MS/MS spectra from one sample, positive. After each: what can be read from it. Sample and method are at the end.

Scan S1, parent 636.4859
LARGE	124.006 [C2H6NO3S+]	278.284 [C19H36N+]	360.257 [C19H38NO3S+]	378.268 [C19H40NO4S+]	600.465 [C34H66NO5S+ (loss of 2 H2O)]	618.475 [C34H68NO6S+ (loss of H2O)]
MEDIUM	81.070 [C6H9+]	93.070 [C7H9+]	95.086 [C7H11+]	121.101	150.022 [C4H8NO3S+]	152.038 [C4H10NO3S+]	154.017 [C3H8NO4S+]	258.243 [C15H32NO2+]
Assignment: Ion C34H70NO7S+, likely [M+H]+ of C34H69NO7S; structure open. Retention 8.2 min.

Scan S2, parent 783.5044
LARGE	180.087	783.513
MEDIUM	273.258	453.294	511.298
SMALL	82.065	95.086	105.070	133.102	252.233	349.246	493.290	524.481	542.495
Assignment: Fragments with one fitting formula: 133.102 C10H13+, 105.070 C8H9+, 95.086 C7H11+, 82.065 C5H8N+. No formula scored well. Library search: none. Retention 8.3 min.

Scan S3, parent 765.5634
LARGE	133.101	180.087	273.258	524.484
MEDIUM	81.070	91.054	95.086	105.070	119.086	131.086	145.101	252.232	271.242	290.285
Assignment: Fragments with one fitting formula: 145.101 C11H13+, 133.101 C10H13+, 131.086 C10H11+, 119.086 C9H11+, 105.070 C8H9+, 95.086 C7H11+, 91.054 C7H7+, 81.070 C6H9+. No formula scored well. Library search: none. Retention 8.3 min.

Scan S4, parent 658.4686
LARGE	280.225 [C15H31NNaO2+]	382.239 [C19H37NNaO3S+]	400.250 [C19H39NNaO4S+]	418.260 [C19H41NNaO5S+]	542.491	622.448	640.458 [C34H67NNaO6S+ (loss of H2O)]	658.469 [precursor]
MEDIUM	174.020 [C4H9NNaO3S+]	175.999 [C3H7NNaO4S+]	178.998	278.284 [C19H36N+]	306.241 [C17H33NNaO2+]	558.487
Assignment: Ion C34H69NNaO7S+, likely [M+Na]+ of C34H69NO7S; structure open. Another ion of the same compound would help confirm this. Retention 8.3 min.

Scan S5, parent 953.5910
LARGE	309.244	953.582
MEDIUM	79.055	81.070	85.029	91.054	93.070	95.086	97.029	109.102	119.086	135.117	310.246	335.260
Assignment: Fragments with one fitting formula: 135.117 C10H15+, 119.086 C9H11+, 109.102 C8H13+, 97.029 C5H5O2+, 95.086 C7H11+, 93.070 C7H9+, 91.054 C7H7+, 85.029 C4H5O2+, 81.070 C6H9+, 79.055 C6H7+. No formula scored well. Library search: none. Retention 8.3 min.

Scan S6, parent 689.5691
LARGE	110.060 [C6H8NO+]	188.092 [C8H14NO4+]	205.119 [C8H17N2O4+]	382.294	399.322 [C22H43N2O4+]	400.305 [C22H42NO5+]	417.333 [C22H45N2O5+]	671.557 [C38H75N2O7+ (loss of H2O)]	689.568 [precursor]
MEDIUM	128.071 [C6H10NO2+]	146.082 [C6H12NO3+]	441.332	459.344 [C24H47N2O6+]	653.548 [C38H73N2O6+ (loss of 2 H2O)]
Assignment: Ion C38H77N2O8+, likely [M+H]+ of C38H76N2O8; structure open. Retention 8.3 min.

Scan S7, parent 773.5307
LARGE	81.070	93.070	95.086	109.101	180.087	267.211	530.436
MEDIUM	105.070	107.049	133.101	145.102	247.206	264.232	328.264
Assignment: Fragments with one fitting formula: 145.102 C11H13+, 133.101 C10H13+, 109.101 C8H13+, 107.049 C7H7O+, 105.070 C8H9+, 95.086 C7H11+, 93.070 C7H9+, 81.070 C6H9+. No formula scored well. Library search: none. Retention 8.3 min.

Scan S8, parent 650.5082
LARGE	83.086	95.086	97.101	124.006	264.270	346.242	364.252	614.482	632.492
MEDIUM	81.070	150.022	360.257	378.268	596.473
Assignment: Fragments with one fitting formula: 97.101 C7H13+, 95.086 C7H11+, 83.086 C6H11+, 81.070 C6H9+. No formula scored well. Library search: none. Retention 8.3 min.

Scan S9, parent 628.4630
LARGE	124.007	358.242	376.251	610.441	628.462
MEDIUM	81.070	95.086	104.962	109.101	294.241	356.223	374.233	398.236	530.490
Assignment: Fragments with one fitting formula: 109.101 C8H13+, 95.086 C7H11+, 81.070 C6H9+. No formula scored well. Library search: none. Retention 8.4 min.

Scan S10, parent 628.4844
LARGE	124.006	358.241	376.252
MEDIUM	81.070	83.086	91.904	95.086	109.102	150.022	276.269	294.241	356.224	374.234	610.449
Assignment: Fragments with one fitting formula: 109.102 C8H13+, 95.086 C7H11+, 83.086 C6H11+, 81.070 C6H9+. No formula scored well. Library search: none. Retention 8.4 min.

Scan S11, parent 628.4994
LARGE	124.007 [C2H6NO3S+]	358.242 [C19H36NO3S+]	376.252 [C19H38NO4S+]
MEDIUM	81.070 [C6H9+]	95.086 [C7H11+]	97.101 [C7H13+]	107.086 [C8H11+]	109.101 [C8H13+]	121.101	133.101 [C10H13+]	147.117 [C11H15+]	276.267	337.275 [C21H37O3+]	610.488 [C36H68NO4S+ (loss of H2O)]
Assignment: Tentatively CCCCCCCCCCC=CCCC=CC(O)C(CS(=O)(=O)O)NC(=O)CCCCCCCCCCCCCCCC or a related isomer (C36H69NO5S, [M+H]+). Likely class: Fatty Acyls. Retention 8.5 min.
Structure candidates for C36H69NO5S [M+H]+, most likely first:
CCCCCCCCCCC=CCCC=CC(O)C(CS(=O)(=O)O)NC(=O)CCCCCCCCCCCCCCCC (0.53)
not listed (0.47)

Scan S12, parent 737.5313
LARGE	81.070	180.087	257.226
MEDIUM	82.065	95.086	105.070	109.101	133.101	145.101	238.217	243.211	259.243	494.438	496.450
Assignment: Candidate ion formulas, none certain: C41H73N2O9+, score 0.83. Top candidate: [M+H]+ of C41H72N2O9. Under C41H73N2O9+: peaks explained: 496.450 C34H58NO+, 259.243 C19H31+, 257.226 C19H29+, 243.211 C18H27+, 238.217 C15H28NO+, 180.087 C6H14NO5+, 145.101 C11H13+, 133.101 C10H13+, 109.101 C8H13+, 105.070 C8H9+, 95.086 C7H11+, 82.065 C5H8N+, 81.070 C6H9+. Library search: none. Retention 8.5 min.

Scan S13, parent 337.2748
LARGE	81.070 [C6H9+]	83.086 [C6H11+]	95.086 [C7H11+]	109.101 [C8H13+]	337.274 [precursor]
MEDIUM	93.070 [C7H9+]	97.101 [C7H13+]	107.086 [C8H11+]	121.101	123.117	133.101 [C10H13+]	147.117 [C11H15+ (loss of C10H22O3)]	245.227 [C18H29+ (loss of C3H8O3)]	263.238 [C18H31O+ (loss of C3H6O2)]
Assignment: Ion C21H37O3+, likely [M+H-H2O]+ of C21H38O4; structure open. Retention 8.5 min.

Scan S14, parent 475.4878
LARGE	81.070 [C6H9+]	83.086 [C6H11+]	95.086 [C7H11+]	97.101 [C7H13+]	109.101 [C8H13+]	121.101	135.117 [C10H15+]
MEDIUM	79.055 [C6H7+]	93.070 [C7H9+]	107.086 [C8H11+]	111.117 [C8H15+]	123.117	137.133 [C10H17+]	149.133 [C11H17+]
Assignment: Tentative composition C33H63O+. Retention 8.5 min.

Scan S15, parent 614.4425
LARGE	280.225 [C15H31NNaO2+]	356.224 [C17H35NNaO3S+]	374.234 [C17H37NNaO4S+]	516.476 [C32H63NNaO2+ (loss of H2O4S)]	596.432 [C32H63NNaO5S+ (loss of H2O)]	614.442 [precursor]
MEDIUM	81.070 [C6H9+]	104.962 [H2NaO3S+]	339.197 [C17H32NaO3S+]
SMALL	83.086	95.085	145.988	227.200	275.236
Assignment: Tentative composition C32H65NNaO6S+. Retention 8.6 min.
Structure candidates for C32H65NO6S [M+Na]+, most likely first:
CC(C)CCCCCCCCCCCC(O)C(CS(=O)(=O)O)NC(=O)C(O)CCCCCCCCCCC(C)C (0.19)
not listed (0.81)

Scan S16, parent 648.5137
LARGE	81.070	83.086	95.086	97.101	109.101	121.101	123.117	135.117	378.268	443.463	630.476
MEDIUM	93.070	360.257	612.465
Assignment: Fragments with one fitting formula: 135.117 C10H15+, 109.101 C8H13+, 97.101 C7H13+, 95.086 C7H11+, 93.070 C7H9+, 83.086 C6H11+, 81.070 C6H9+. No formula scored well. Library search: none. Retention 8.6 min.

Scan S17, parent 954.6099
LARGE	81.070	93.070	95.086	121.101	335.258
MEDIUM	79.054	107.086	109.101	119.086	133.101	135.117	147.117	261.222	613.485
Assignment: Fragments with one fitting formula: 147.117 C11H15+, 135.117 C10H15+, 133.101 C10H13+, 119.086 C9H11+, 109.101 C8H13+, 107.086 C8H11+, 95.086 C7H11+, 93.070 C7H9+, 81.070 C6H9+, 79.054 C6H7+. No formula scored well. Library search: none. Retention 8.6 min.

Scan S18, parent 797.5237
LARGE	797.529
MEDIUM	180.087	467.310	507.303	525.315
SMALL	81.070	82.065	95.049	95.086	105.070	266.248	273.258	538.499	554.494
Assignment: Fragments with one fitting formula: 105.070 C8H9+, 95.086 C7H11+, 95.049 C6H7O+, 82.065 C5H8N+, 81.070 C6H9+. No formula scored well. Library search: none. Retention 8.6 min.

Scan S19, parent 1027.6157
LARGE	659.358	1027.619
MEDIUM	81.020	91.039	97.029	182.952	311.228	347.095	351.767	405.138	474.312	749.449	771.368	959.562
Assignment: Fragments with one fitting formula: 97.029 C5H5O2+, 91.039 C3H7O3+. No formula scored well. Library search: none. Retention 8.6 min.

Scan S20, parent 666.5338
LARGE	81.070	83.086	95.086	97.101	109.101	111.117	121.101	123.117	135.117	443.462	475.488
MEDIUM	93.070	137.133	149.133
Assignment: Fragments with one fitting formula: 149.133 C11H17+, 137.133 C10H17+, 135.117 C10H15+, 111.117 C8H15+, 109.101 C8H13+, 97.101 C7H13+, 95.086 C7H11+, 93.070 C7H9+, 83.086 C6H11+, 81.070 C6H9+. No formula scored well. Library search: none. Retention 8.6 min.

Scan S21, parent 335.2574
LARGE	81.070 [C6H9+]	93.070 [C7H9+]	95.086 [C7H11+]	107.086 [C8H11+]	109.101 [C8H13+]	335.258 [precursor]
MEDIUM	79.055 [C6H7+]	91.054 [C7H7+]	119.086 [C9H11+]	121.101	123.117	133.102 [C10H13+]	135.117 [C10H15+]	149.133 [C11H17+ (loss of C10H18O3)]
Assignment: Tentatively the lipid MG 18:3 (C21H36O4, [M+H-H2O]+). Retention 8.7 min.

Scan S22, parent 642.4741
LARGE	374.234 [C17H37NNaO4S+]	624.464 [C34H67NNaO5S+ (loss of H2O)]	642.476 [precursor]
MEDIUM	104.962 [H2NaO3S+]	308.256 [C17H35NNaO2+]	339.198 [C17H32NaO3S+]	356.224 [C17H35NNaO3S+]	382.242	398.234 [C19H37NNaO4S+]	400.250 [C19H39NNaO4S+]	418.260 [C19H41NNaO5S+]	526.494	544.508 [C34H67NNaO2+ (loss of H2O4S)]	606.456
Assignment: Tentatively Sulfobacin A, CC(C)CCCCCCCCCCCC(O)CC(=O)NC(CS(=O)(=O)O)C(O)CCCCCCCCCCCC(C)C or a related isomer (C34H69NO6S, [M+Na]+). Retention 8.8 min.
Structure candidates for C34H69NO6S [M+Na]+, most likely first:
Sulfobacin A, CC(C)CCCCCCCCCCCC(O)CC(=O)NC(CS(=O)(=O)O)C(O)CCCCCCCCCCCC(C)C (0.51)
not listed (0.49)

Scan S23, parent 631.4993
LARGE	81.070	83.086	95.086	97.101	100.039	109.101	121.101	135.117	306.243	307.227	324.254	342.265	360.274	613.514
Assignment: Fragments with one fitting formula: 135.117 C10H15+, 109.101 C8H13+, 100.039 C4H6NO2+, 97.101 C7H13+, 95.086 C7H11+, 83.086 C6H11+, 81.070 C6H9+. No formula scored well. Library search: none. Retention 8.8 min.

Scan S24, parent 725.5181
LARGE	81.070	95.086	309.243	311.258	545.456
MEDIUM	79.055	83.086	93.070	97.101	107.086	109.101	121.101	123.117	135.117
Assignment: Precursor loses C6H12O6 to 545.456. Fragments with one fitting formula: 135.117 C10H15+, 109.101 C8H13+, 107.086 C8H11+, 97.101 C7H13+, 95.086 C7H11+, 93.070 C7H9+, 83.086 C6H11+, 81.070 C6H9+, 79.055 C6H7+. Candidate ion formulas, none certain: C41H73O10+, score 0.30; C39H74NaO10+, score 0.08. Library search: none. Retention 8.8 min.

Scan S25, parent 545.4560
LARGE	81.070 [C6H9+]	95.086 [C7H11+]	109.101 [C8H13+]	545.457 [precursor]
MEDIUM	79.055 [C6H7+]	83.086 [C6H11+]	93.070 [C7H9+]	97.101 [C7H13+]	107.086 [C8H11+]	121.101	123.117	135.117 [C10H15+]	149.133 [C11H17+]	489.429 [C32H57O3+ (loss of C3H4O)]
Assignment: Tentative composition C35H61O4+. Retention 8.8 min.

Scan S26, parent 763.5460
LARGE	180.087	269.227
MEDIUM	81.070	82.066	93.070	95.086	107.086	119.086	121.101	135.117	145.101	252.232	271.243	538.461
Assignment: Fragments with one fitting formula: 145.101 C11H13+, 135.117 C10H15+, 119.086 C9H11+, 107.086 C8H11+, 95.086 C7H11+, 93.070 C7H9+, 82.066 C5H8N+, 81.070 C6H9+. No formula scored well. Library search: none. Retention 8.9 min.

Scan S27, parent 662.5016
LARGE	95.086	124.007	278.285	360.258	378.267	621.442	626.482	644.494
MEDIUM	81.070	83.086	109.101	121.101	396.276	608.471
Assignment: Precursor loses 2 H2O to 626.482, 3 H2O to 608.471. Candidate ion formulas, none certain: C36H72NO7S+, score 0.75. Top candidate: [M+H]+ of C36H71NO7S. Under C36H72NO7S+: assigned ions: 644.494 C36H70NO6S+, 626.482 C36H68NO5S+, 608.471 C36H66NO4S+, 378.267 C19H40NO4S+, 360.258 C19H38NO3S+, 278.285 C19H36N+, 124.007 C2H6NO3S+, 109.101 C8H13+, 95.086 C7H11+, 83.086 C6H11+, 81.070 C6H9+. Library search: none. Retention 9.0 min.

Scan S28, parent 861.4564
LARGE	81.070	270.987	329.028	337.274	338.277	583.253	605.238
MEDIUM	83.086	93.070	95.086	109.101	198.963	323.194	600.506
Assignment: Fragments with one fitting formula: 109.101 C8H13+, 95.086 C7H11+, 93.070 C7H9+, 83.086 C6H11+, 81.070 C6H9+. No formula scored well. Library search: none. Retention 9.0 min.

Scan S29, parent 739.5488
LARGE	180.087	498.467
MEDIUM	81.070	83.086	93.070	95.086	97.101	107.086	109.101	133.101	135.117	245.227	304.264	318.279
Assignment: Fragments with one fitting formula: 135.117 C10H15+, 133.101 C10H13+, 109.101 C8H13+, 107.086 C8H11+, 97.101 C7H13+, 95.086 C7H11+, 93.070 C7H9+, 83.086 C6H11+, 81.070 C6H9+. No formula scored well. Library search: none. Retention 9.0 min.

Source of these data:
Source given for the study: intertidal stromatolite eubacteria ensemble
Instrument: Q Exactive
Preparation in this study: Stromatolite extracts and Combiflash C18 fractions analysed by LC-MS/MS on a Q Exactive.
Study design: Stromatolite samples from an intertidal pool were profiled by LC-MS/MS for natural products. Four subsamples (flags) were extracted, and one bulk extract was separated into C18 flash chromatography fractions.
Setting: intertidal pool
Study: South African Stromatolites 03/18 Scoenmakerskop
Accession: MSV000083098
